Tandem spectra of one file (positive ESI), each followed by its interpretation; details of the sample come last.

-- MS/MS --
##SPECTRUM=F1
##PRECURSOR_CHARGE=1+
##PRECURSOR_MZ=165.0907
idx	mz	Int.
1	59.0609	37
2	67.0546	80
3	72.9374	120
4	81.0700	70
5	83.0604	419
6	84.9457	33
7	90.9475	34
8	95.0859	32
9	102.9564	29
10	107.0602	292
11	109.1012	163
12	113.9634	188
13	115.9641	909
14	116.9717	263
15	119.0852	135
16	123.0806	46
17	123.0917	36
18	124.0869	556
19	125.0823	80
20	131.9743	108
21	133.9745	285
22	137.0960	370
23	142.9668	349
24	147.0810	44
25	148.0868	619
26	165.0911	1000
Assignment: Likely formula C10H12O2 ([M+H]+, ion C10H13O2+). RT = 8.8 min

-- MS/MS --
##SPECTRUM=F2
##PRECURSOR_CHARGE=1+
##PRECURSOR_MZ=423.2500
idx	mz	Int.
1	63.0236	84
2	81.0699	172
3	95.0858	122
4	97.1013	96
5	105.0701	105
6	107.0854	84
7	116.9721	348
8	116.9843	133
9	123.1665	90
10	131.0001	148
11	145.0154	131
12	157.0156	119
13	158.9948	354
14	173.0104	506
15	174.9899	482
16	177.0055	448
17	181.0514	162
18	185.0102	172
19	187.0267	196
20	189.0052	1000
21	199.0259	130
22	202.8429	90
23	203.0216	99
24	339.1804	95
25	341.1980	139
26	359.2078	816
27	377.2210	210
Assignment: By mass alone: 107.0854 C8H11+, 105.0701 C8H9+, 97.1013 C7H13+, 95.0858 C7H11+, 81.0699 C6H9+. RT = 8.8 min

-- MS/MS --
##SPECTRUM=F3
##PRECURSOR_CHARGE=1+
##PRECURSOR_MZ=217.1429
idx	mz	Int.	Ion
1	55.0546	156	C4H7+
2	67.0546	78	C5H7+
3	81.0697	82	C6H9+
4	83.0855	118	C6H11+
5	85.8858	70
6	93.0696	84	C7H9+
7	97.1012	844	C7H13+
8	106.0837	60
9	107.0855	249	C8H11+
10	125.0960	1000	C8H13O+ (C3H8O3 lost)
11	135.0805	85	C9H11O+ (C2H10O3 lost)
12	135.9262	133
13	153.0916	92	C9H13O2+ (C2H8O2 lost)
14	153.9368	457
15	176.1181	68
16	179.9075	57
17	193.9220	63
18	217.1425	90	precursor
Assignment: Likely formula C11H20O4 ([M+H]+, ion C11H21O4+). Confidence 0.87. RT = 8.9 min.
Chance of each structure for C11H20O4 [M+H]+: Dimethyl azelate, COC(=O)CCCCCCCC(=O)OC: 0.36; azelaic acid monoethyl ester, CCOC(=O)CCCCCCCC(=O)O: 0.11; none of these: 0.53

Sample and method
Organism or sample type: Homo sapiens
Acquired on: Q Exactive
Treatment: sleep restriction/sleep loss
Time: visit 2
Extract: ethanol-water (9:1)
Material: stool
Method: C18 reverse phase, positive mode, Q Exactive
Dataset: ONR Primary - Stool
Tags: metabolomics, GNPS, Humans, Sleep
